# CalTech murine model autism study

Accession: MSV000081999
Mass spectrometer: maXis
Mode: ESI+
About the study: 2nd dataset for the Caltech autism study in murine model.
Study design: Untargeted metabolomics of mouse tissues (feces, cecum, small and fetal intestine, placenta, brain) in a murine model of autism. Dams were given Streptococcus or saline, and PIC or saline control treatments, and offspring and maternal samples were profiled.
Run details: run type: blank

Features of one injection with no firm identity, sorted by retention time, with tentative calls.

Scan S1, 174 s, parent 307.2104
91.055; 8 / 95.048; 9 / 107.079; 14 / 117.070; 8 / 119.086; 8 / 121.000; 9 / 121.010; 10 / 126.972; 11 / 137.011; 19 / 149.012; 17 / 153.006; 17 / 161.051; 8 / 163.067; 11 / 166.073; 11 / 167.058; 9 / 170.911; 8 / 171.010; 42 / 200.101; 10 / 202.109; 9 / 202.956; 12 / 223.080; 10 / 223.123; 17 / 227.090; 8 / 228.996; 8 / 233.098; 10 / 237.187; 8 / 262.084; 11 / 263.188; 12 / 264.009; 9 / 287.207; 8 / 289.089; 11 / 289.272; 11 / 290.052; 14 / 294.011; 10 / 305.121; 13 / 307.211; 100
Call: Small ions: 119.086 C9H11+, 117.070 C9H9+, 91.055 C7H7+. Commonly read as 91.055 (benzyl or tropylium), though other structures fit. No confident formula. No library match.

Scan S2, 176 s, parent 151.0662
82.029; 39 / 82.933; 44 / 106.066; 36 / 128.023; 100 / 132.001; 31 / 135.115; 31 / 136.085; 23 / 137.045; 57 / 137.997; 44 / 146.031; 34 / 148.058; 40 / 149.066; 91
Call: No confident formula. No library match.

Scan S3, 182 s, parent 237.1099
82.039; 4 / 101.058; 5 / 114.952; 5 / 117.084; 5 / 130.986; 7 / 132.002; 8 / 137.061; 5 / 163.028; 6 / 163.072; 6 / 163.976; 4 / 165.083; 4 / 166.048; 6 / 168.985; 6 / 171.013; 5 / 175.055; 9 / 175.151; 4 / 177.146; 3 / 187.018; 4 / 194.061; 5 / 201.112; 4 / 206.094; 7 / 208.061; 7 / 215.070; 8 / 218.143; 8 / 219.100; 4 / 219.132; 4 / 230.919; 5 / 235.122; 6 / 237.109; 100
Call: Precursor loses H2O to 219.100. Best ion formula, uncertain: C11H18NaO4+. Another ion of the same compound would help confirm this.

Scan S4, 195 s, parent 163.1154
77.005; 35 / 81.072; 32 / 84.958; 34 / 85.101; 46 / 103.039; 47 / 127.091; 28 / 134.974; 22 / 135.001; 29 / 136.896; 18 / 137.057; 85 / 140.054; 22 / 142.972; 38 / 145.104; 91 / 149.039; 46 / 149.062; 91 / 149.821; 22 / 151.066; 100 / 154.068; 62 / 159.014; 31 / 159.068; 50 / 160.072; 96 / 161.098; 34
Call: Precursor loses H2O to 145.104. Small ions: 85.101 C6H13+. No confident formula. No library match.

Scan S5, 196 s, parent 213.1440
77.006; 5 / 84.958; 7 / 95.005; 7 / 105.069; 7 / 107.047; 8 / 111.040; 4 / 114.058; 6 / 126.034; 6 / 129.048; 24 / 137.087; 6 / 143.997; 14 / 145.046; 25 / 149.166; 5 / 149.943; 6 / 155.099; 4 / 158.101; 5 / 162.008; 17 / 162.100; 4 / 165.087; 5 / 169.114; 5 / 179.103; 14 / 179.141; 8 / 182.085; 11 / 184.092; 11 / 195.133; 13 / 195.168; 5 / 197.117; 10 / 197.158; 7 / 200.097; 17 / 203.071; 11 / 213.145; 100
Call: Precursor loses H2O to 195.133. No confident formula. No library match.

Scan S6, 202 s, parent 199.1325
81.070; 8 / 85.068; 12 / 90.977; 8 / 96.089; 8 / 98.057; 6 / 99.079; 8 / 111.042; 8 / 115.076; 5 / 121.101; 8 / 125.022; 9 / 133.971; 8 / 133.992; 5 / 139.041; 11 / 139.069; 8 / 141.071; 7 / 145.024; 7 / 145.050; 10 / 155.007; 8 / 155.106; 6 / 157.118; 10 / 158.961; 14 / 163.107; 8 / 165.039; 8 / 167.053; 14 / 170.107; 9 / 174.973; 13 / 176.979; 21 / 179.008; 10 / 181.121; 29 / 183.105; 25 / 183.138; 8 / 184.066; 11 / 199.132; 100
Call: Precursor loses H2O to 181.121. Best ion formula, uncertain: C11H19O3+.

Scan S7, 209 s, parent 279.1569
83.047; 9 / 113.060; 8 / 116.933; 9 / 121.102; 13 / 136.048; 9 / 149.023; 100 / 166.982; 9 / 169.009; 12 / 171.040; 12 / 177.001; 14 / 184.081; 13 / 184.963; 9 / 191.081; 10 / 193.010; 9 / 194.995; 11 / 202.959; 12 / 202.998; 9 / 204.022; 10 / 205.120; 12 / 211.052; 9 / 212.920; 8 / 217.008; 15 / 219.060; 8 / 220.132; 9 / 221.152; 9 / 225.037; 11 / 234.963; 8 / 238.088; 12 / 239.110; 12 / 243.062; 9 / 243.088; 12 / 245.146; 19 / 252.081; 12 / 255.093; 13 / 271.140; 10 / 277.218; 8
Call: Best ion formula, uncertain: C16H23O4+. This scan alone may not settle the call.

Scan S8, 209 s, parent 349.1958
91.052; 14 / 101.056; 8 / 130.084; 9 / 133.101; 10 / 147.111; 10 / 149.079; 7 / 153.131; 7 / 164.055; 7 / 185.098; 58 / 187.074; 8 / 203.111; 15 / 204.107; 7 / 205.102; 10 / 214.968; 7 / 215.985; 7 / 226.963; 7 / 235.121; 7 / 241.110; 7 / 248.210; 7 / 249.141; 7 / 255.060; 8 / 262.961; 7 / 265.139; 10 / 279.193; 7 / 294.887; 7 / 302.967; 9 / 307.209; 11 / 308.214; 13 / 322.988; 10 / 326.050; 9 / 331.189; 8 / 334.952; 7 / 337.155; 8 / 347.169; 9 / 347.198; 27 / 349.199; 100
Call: Small ions: 147.111 C6H15N2O2+. No confident formula. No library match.
